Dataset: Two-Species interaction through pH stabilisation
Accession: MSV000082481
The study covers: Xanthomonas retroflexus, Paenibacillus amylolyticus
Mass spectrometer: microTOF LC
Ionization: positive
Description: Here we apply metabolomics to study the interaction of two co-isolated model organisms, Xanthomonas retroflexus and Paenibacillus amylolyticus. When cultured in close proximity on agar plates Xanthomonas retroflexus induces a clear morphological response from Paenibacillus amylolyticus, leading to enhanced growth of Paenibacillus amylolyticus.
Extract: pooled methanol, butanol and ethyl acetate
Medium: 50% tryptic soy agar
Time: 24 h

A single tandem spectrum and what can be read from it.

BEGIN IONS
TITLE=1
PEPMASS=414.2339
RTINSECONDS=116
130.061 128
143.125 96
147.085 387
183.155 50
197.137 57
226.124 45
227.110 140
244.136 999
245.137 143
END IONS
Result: C18H32N5O6+; most likely C18H31N5O6 as [M+H]+. No structure assigned. Class: Polypeptides. A better scan would help confirm this. Estimated probability 0.86.
Ranked candidates for C18H31N5O6 [M+H]+: CCC(C)C(NC(=O)CN)C(=O)N1CCCC1C(=O)NC(CCC(N)=O)C(=O)O (in silico) 0.09; CC(C)CC(NC(=O)CN)C(=O)N1CCCC1C(=O)NC(CCC(N)=O)C(=O)O (in silico) 0.04; not listed 0.87
